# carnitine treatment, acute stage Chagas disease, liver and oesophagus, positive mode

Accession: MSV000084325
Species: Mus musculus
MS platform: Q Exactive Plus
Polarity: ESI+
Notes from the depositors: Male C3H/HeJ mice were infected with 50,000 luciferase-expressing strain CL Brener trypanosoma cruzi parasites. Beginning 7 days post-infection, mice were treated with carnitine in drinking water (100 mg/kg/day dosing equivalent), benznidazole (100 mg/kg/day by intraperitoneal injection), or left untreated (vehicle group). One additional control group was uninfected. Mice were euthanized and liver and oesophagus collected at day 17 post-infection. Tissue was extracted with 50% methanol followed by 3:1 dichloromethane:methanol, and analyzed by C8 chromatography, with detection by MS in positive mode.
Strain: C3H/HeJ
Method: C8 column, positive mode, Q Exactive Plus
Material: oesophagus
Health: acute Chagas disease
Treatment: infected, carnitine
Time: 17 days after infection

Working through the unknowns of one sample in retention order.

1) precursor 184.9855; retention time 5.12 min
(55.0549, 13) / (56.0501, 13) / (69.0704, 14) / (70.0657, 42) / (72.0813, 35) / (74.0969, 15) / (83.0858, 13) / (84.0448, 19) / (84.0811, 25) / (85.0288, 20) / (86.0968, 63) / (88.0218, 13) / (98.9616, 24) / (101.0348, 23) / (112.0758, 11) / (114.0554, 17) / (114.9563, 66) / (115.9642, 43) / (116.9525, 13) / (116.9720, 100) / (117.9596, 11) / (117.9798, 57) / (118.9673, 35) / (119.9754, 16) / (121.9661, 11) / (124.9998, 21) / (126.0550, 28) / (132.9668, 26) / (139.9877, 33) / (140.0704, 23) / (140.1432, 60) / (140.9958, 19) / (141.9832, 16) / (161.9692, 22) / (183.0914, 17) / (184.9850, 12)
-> Reads as inorganic or metal-containing ion. This scan alone may not settle the call. Estimated probability 0.78.

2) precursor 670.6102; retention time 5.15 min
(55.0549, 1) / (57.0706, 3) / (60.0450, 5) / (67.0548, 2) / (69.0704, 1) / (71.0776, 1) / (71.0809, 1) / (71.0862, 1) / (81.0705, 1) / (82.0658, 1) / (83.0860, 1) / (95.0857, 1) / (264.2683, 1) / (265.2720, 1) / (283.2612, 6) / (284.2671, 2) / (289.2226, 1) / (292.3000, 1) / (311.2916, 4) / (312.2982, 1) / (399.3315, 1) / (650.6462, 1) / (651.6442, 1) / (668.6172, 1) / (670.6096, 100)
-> The ion is C42H81NNaO3+. Another ion of the same compound would help confirm this.

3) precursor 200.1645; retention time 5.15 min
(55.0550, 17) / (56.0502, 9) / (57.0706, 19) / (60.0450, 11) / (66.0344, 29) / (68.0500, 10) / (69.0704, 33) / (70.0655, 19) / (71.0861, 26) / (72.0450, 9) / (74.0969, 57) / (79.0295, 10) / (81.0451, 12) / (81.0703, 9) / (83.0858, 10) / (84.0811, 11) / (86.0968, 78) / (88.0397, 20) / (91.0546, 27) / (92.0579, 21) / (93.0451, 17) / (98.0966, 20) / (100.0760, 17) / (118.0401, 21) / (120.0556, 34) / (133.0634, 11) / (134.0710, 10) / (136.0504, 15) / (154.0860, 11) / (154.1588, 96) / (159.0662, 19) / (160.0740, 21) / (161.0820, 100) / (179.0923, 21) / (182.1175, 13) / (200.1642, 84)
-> Ion C11H22NO2+, likely [M+H]+ of C11H21NO2; structure open. Estimated probability 0.77.
Peaks:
- m/z 55.0550 C4H7+ loss of C7H15NO2
- m/z 56.0502 C3H6N+ loss of C8H16O2
- m/z 57.0706 C4H9+ loss of C7H13NO2
- m/z 60.0450 C2H6NO+ loss of C9H16O
- m/z 66.0344 C4H4N+ loss of C7H18O2
- m/z 68.0500 C4H6N+ loss of C7H16O2
- m/z 69.0704 C5H9+ loss of C6H13NO2
- m/z 70.0655 C4H8N+ loss of C7H14O2
- m/z 71.0861 C5H11+ loss of C6H11NO2
- m/z 72.0450 C3H6NO+ loss of C8H16O
- m/z 74.0969 C4H12N+ loss of C7H10O2
- m/z 81.0703 C6H9+ loss of C5H13NO2
- m/z 83.0858 C6H11+ loss of C5H11NO2
- m/z 84.0811 C5H10N+ loss of C6H12O2
- m/z 86.0968 C5H12N+ loss of C6H10O2
- m/z 88.0397 C3H6NO2+ loss of C8H16
- m/z 91.0546 C7H7+ loss of C4H15NO2
- m/z 98.0966 C6H12N+ loss of C5H10O2
- m/z 100.0760 C5H10NO+ loss of C6H12O
- m/z 154.1588 C10H20N+ loss of CH2O2
- m/z 200.1642 C11H22NO2+ (precursor)

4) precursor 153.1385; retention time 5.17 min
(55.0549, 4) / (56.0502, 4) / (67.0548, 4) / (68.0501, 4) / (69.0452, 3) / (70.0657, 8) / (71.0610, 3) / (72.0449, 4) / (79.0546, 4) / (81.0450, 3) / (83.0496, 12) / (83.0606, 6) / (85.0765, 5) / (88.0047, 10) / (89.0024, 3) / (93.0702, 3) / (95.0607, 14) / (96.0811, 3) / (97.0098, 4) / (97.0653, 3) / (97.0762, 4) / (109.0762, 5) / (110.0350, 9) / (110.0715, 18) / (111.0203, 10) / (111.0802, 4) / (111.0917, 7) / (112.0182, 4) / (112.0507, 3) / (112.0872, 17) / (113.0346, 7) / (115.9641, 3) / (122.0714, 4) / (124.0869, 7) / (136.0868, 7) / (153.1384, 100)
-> The ion is C9H17N2+. This scan alone may not settle the call.

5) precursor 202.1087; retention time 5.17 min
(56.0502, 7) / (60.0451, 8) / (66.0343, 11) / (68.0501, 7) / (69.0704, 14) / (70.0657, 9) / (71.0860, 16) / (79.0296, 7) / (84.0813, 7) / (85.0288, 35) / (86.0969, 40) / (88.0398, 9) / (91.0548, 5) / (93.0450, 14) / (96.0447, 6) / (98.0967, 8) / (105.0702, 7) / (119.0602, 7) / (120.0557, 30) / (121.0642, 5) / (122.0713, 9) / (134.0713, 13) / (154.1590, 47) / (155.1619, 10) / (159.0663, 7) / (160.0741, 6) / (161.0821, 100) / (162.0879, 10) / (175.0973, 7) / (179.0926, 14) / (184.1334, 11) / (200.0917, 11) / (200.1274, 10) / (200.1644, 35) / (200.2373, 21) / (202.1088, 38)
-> Tentative composition C10H12N5+. This scan alone may not settle the call.

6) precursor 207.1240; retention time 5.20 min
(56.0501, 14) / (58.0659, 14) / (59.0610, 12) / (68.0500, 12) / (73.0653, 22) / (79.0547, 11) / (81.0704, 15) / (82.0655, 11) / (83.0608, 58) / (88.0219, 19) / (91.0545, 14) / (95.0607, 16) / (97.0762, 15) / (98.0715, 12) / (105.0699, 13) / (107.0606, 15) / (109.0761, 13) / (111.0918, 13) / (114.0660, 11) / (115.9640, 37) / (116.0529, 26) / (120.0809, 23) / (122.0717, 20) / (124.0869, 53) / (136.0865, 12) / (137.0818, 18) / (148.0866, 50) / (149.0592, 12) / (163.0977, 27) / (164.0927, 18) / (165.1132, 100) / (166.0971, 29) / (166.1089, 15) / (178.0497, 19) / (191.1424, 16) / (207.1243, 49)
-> Tentative composition C10H15N4O+. Estimated probability 0.56.
Peaks:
- m/z 56.0501 C3H6N+ loss of C7H9N3O
- m/z 58.0659 C3H8N+ loss of C7H7N3O
- m/z 59.0610 C2H7N2+ loss of C8H8N2O
- m/z 68.0500 C4H6N+ loss of C6H9N3O
- m/z 73.0653 C4H9O+ loss of C6H6N4
- m/z 79.0547 C6H7+ loss of C4H8N4O
- m/z 81.0704 C6H9+ loss of C4H6N4O
- m/z 82.0655 C5H8N+ loss of C5H7N3O
- m/z 83.0608 C4H7N2+ loss of C6H8N2O
- m/z 91.0545 C7H7+ loss of C3H8N4O
- m/z 95.0607 C5H7N2+ loss of C5H8N2O
- m/z 97.0762 C5H9N2+ loss of C5H6N2O
- m/z 98.0715 C4H8N3+ loss of C6H7NO
- m/z 105.0699 C8H9+ loss of C2H6N4O
- m/z 107.0606 C6H7N2+ loss of C4H8N2O
- m/z 109.0761 C6H9N2+ loss of C4H6N2O
- m/z 111.0918 C6H11N2+ loss of C4H4N2O
- m/z 114.0660 C4H8N3O+ loss of C6H7N
- m/z 120.0809 C8H10N+ loss of C2H5N3O
- m/z 122.0717 C6H8N3+ loss of C4H7NO
- m/z 124.0869 C6H10N3+ loss of C4H5NO
- m/z 136.0865 C7H10N3+ loss of C3H5NO
- m/z 137.0818 C6H9N4+ loss of C4H6O
- m/z 148.0866 C8H10N3+ loss of C2H5NO
- m/z 149.0592 C7H7N3O+•
- m/z 163.0977 C8H11N4+ loss of C2H4O
- m/z 165.1132 C8H13N4+ loss of C2H2O
- m/z 166.0971 C8H12N3O+ loss of C2H3N
- m/z 207.1243 C10H15N4O+ (precursor)

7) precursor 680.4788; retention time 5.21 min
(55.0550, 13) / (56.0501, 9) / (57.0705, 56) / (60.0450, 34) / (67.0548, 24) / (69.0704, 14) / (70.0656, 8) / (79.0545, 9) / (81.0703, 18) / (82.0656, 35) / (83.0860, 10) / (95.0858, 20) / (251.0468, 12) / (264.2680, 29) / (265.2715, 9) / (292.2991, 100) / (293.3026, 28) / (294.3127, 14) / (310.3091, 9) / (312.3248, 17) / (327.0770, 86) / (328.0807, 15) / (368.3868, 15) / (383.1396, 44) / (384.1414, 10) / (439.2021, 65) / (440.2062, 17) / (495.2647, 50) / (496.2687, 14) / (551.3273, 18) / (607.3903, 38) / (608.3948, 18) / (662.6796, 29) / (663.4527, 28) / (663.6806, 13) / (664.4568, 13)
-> Tentative composition C42H67NO4P+. Estimated probability 0.73.
Peaks:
- m/z 55.0550 C4H7+
- m/z 57.0705 C4H9+
- m/z 67.0548 C5H7+
- m/z 69.0704 C5H9+
- m/z 79.0545 C6H7+
- m/z 81.0703 C6H9+
- m/z 83.0860 C6H11+
- m/z 95.0858 C7H11+
- m/z 251.0468 C12H12O4P+
- m/z 264.2680 C18H34N+
- m/z 292.2991 C20H38N+
- m/z 383.1396 C22H24O4P+
- m/z 439.2021 C26H32O4P+
- m/z 495.2647 C30H40O4P+ loss of C12H27N
- m/z 551.3273 C34H48O4P+ loss of C8H19N
- m/z 607.3903 C38H56O4P+ loss of C4H11N
- m/z 663.4527 C42H64O4P+ loss of NH3

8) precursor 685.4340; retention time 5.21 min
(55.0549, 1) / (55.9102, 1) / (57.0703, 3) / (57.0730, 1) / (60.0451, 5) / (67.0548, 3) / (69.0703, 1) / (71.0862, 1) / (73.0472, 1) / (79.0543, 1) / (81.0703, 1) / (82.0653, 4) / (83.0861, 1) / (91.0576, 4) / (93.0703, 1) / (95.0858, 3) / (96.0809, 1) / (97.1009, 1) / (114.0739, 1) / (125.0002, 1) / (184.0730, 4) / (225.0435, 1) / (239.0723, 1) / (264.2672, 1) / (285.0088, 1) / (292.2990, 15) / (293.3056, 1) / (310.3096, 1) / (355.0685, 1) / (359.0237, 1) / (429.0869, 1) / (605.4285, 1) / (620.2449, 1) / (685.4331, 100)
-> The ion is C42H63NaO4P+. Another ion of the same compound would help confirm this.

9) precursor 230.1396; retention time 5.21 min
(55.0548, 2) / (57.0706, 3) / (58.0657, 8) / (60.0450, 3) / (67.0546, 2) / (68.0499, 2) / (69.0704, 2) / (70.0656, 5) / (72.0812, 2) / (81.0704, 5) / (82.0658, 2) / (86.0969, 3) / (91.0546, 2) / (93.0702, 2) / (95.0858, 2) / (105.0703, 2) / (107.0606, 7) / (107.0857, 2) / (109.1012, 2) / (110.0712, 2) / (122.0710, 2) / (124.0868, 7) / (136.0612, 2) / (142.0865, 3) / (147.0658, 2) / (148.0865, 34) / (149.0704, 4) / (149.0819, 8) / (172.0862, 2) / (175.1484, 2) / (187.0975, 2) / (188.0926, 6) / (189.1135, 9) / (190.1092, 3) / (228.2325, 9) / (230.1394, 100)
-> Ion C12H16N5+, likely [M+H]+ of C12H15N5; structure open. This scan alone may not settle the call. Estimated probability 0.72.
Peaks:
- m/z 55.0548 C4H7+ loss of C8H9N5
- m/z 57.0706 C4H9+ loss of C8H7N5
- m/z 58.0657 C3H8N+ loss of C9H8N4
- m/z 67.0546 C5H7+ loss of C7H9N5
- m/z 68.0499 C4H6N+ loss of C8H10N4
- m/z 69.0704 C5H9+ loss of C7H7N5
- m/z 70.0656 C4H8N+ loss of C8H8N4
- m/z 72.0812 C4H10N+ loss of C8H6N4
- m/z 81.0704 C6H9+ loss of C6H7N5
- m/z 82.0658 C5H8N+ loss of C7H8N4
- m/z 86.0969 C5H12N+ loss of C7H4N4
- m/z 91.0546 C7H7+ loss of C5H9N5
- m/z 93.0702 C7H9+ loss of C5H7N5
- m/z 95.0858 C7H11+ loss of C5H5N5
- m/z 105.0703 C8H9+ loss of C4H7N5
- m/z 107.0606 C6H7N2+ loss of C6H9N3
- m/z 107.0857 C8H11+ loss of C4H5N5
- m/z 109.1012 C8H13+ loss of C4H3N5
- m/z 110.0712 C5H8N3+ loss of C7H8N2
- m/z 122.0710 C6H8N3+ loss of C6H8N2
- m/z 124.0868 C6H10N3+ loss of C6H6N2
- m/z 136.0612 C5H6N5+ loss of C7H10
- m/z 148.0865 C8H10N3+ loss of C4H6N2
- m/z 149.0704 C6H7N5+•
- m/z 149.0819 C7H9N4+ loss of C5H7N
- m/z 187.0975 C10H11N4+ loss of C2H5N
- m/z 188.0926 C9H10N5+ loss of C3H6
- m/z 189.1135 C10H13N4+ loss of C2H3N
- m/z 190.1092 C9H12N5+ loss of C3H4
- m/z 230.1394 C12H16N5+ (precursor)

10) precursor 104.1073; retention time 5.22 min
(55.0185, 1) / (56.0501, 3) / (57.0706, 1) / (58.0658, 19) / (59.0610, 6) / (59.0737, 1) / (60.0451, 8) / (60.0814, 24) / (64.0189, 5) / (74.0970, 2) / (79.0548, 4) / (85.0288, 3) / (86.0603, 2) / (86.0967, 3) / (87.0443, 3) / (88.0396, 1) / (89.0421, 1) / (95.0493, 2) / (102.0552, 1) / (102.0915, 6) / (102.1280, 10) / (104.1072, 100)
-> Tentative composition C5H14NO+. Estimated probability 0.83.
Peaks:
- m/z 56.0501 C3H6N+ loss of C2H8O
- m/z 57.0706 C4H9+ loss of CH5NO
- m/z 58.0658 C3H8N+ loss of C2H6O
- m/z 60.0451 C2H6NO+ loss of C3H8
- m/z 60.0814 C3H10N+ loss of C2H4O
- m/z 74.0970 C4H12N+ loss of CH2O
- m/z 86.0967 C5H12N+ loss of H2O
- m/z 104.1072 C5H14NO+ (precursor)

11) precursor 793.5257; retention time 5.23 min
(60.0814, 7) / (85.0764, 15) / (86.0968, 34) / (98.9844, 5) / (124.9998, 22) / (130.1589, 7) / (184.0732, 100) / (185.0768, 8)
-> Low-mass fragments fit 130.1589 C8H20N+, 86.0968 C5H12N+, 85.0764 C4H9N2+, 60.0814 C3H10N+. No confident formula. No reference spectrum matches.

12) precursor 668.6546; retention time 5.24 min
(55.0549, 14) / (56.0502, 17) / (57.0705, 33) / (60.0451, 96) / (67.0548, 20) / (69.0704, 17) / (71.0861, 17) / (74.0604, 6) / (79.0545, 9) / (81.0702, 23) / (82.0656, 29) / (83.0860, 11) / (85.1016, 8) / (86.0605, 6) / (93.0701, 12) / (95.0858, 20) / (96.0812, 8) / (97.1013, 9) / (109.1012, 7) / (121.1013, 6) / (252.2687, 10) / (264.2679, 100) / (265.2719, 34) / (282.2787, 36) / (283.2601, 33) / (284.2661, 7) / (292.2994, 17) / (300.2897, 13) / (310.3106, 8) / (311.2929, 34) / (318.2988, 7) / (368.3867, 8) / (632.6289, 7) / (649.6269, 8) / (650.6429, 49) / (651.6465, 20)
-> Probably Cer 42:0;O3, C42H85NO4, as [M+H]+. Estimated probability 0.71.
Peaks:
- m/z 55.0549 C4H7+
- m/z 56.0502 C3H6N+
- m/z 57.0705 C4H9+
- m/z 60.0451 C2H6NO+
- m/z 67.0548 C5H7+
- m/z 69.0704 C5H9+
- m/z 71.0861 C5H11+
- m/z 74.0604 C3H8NO+
- m/z 79.0545 C6H7+
- m/z 81.0702 C6H9+
- m/z 82.0656 C5H8N+
- m/z 83.0860 C6H11+
- m/z 85.1016 C6H13+
- m/z 86.0605 C4H8NO+
- m/z 93.0701 C7H9+
- m/z 95.0858 C7H11+
- m/z 96.0812 C6H10N+
- m/z 97.1013 C7H13+
- m/z 109.1012 C8H13+
- m/z 121.1013 C9H13+
- m/z 252.2687 C17H34N+
- m/z 264.2679 C18H34N+
- m/z 282.2787 C18H36NO+
- m/z 292.2994 C20H38N+
- m/z 300.2897 C18H38NO2+
- m/z 310.3106 C20H40NO+
- m/z 650.6429 C42H84NO3+ loss of H2O

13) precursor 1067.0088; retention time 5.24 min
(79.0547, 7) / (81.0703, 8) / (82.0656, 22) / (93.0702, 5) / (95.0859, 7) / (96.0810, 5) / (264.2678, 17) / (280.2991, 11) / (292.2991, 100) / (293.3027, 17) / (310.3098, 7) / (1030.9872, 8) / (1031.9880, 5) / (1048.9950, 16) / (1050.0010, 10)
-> Ion C70H132NO5+, likely [M+H]+ of C70H131NO5; structure open. Class: Fatty Acyls. Estimated probability 0.96.
Peaks:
- m/z 79.0547 C6H7+
- m/z 81.0703 C6H9+
- m/z 82.0656 C5H8N+
- m/z 93.0702 C7H9+
- m/z 95.0859 C7H11+
- m/z 96.0810 C6H10N+
- m/z 264.2678 C18H34N+
- m/z 280.2991 C19H38N+
- m/z 292.2991 C20H38N+
- m/z 310.3098 C20H40NO+
- m/z 1030.9872 C70H128NO3+ loss of 2 H2O
Chance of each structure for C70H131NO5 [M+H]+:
- CCCCCCCCC=CCCCCCCCCCC(=O)OCCCCCCCCCCCC=CCC=CCCCCCCCCCCCCCC(=O)NC(CO)C(O)C=CCCCCCCCCCCCCCCC (0.09)
- CCCCCCCCC=CCCCCCCCCCCCC(=O)OCCCCCCCCCCCC=CCC=CCCCCCCCCCCCC(=O)NC(CO)C(O)C=CCCCCCCCCCCCCCCC (0.07)
- CCCCCC=CCC=CCCCCCCCC(=O)OCCCCCCCCCCCCCCC=CCCCCCCCCCCCCCCCC(=O)NC(CO)C(O)C=CCCCCCCCCCCCCCCC (0.06)
- none of these (0.78)

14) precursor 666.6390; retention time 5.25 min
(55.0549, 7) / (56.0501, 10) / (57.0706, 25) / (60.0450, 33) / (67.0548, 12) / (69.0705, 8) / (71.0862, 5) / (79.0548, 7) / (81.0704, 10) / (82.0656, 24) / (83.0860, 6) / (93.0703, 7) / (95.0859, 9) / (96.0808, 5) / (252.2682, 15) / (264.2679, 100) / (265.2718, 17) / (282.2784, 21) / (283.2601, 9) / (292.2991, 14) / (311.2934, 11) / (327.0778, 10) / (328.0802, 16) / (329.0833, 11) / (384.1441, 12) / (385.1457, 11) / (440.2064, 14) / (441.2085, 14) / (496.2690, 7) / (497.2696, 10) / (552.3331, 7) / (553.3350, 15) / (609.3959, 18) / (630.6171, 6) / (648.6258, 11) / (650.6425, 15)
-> Ion C42H84NO4+, likely [M+H]+ of C42H83NO4; structure open. Estimated probability 0.94.
Peaks:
- m/z 55.0549 C4H7+
- m/z 56.0501 C3H6N+
- m/z 57.0706 C4H9+
- m/z 60.0450 C2H6NO+
- m/z 67.0548 C5H7+
- m/z 69.0705 C5H9+
- m/z 71.0862 C5H11+
- m/z 79.0548 C6H7+
- m/z 81.0704 C6H9+
- m/z 82.0656 C5H8N+
- m/z 83.0860 C6H11+
- m/z 93.0703 C7H9+
- m/z 95.0859 C7H11+
- m/z 96.0808 C6H10N+
- m/z 252.2682 C17H34N+
- m/z 264.2679 C18H34N+
- m/z 282.2784 C18H36NO+
- m/z 292.2991 C20H38N+
- m/z 630.6171 C42H80NO2+ loss of 2 H2O

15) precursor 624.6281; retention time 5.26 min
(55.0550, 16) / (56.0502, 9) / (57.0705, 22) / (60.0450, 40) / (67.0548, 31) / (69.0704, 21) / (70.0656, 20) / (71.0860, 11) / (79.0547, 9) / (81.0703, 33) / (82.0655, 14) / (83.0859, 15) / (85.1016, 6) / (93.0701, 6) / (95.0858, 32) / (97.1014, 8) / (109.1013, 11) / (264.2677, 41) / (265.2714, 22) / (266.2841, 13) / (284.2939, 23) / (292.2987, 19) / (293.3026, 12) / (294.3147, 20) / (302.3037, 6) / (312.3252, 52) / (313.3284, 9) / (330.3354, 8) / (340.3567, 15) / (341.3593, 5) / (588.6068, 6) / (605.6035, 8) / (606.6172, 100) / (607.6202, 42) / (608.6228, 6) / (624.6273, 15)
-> Tentatively the lipid Cer 40:0;O2 (C40H81NO3, [M+H]+). Estimated probability 0.54.
Peaks:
- m/z 55.0550 C4H7+
- m/z 56.0502 C3H6N+
- m/z 57.0705 C4H9+
- m/z 60.0450 C2H6NO+
- m/z 67.0548 C5H7+
- m/z 69.0704 C5H9+
- m/z 70.0656 C4H8N+
- m/z 71.0860 C5H11+
- m/z 79.0547 C6H7+
- m/z 81.0703 C6H9+
- m/z 82.0655 C5H8N+
- m/z 83.0859 C6H11+
- m/z 85.1016 C6H13+
- m/z 93.0701 C7H9+
- m/z 95.0858 C7H11+
- m/z 97.1014 C7H13+
- m/z 109.1013 C8H13+
- m/z 264.2677 C18H34N+
- m/z 266.2841 C18H36N+
- m/z 284.2939 C18H38NO+
- m/z 294.3147 C20H40N+
- m/z 312.3252 C20H42NO+
- m/z 340.3567 C22H46NO+
- m/z 588.6068 C40H78NO+ loss of 2 H2O
- m/z 606.6172 C40H80NO2+ loss of H2O
- m/z 624.6273 C40H82NO3+ (precursor)

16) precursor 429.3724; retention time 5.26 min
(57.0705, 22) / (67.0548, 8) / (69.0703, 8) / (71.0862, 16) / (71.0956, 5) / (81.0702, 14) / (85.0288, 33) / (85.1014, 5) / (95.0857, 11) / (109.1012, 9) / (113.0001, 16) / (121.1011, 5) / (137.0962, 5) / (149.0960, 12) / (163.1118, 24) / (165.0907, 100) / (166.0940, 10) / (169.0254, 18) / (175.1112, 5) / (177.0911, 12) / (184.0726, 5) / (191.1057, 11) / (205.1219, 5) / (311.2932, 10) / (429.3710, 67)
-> The ion is C29H49O2+. This scan alone may not settle the call. Estimated probability 0.96.
Peaks:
- m/z 57.0705 C4H9+
- m/z 67.0548 C5H7+
- m/z 69.0703 C5H9+
- m/z 71.0862 C5H11+
- m/z 81.0702 C6H9+
- m/z 85.0288 C4H5O2+
- m/z 85.1014 C6H13+
- m/z 95.0857 C7H11+
- m/z 109.1012 C8H13+
- m/z 121.1011 C9H13+
- m/z 137.0962 C9H13O+
- m/z 149.0960 C10H13O+
- m/z 163.1118 C11H15O+
- m/z 165.0907 C10H13O2+
- m/z 175.1112 C12H15O+
- m/z 177.0911 C11H13O2+
- m/z 205.1219 C13H17O2+
- m/z 429.3710 C29H49O2+ (precursor)
Chance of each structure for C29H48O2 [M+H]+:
- Cc1c(C)c2c(c(C)c1O)CCC(C)(C=CCC(C)CCCC(C)CCCC(C)C)O2 (0.23)
- none of these (0.77)
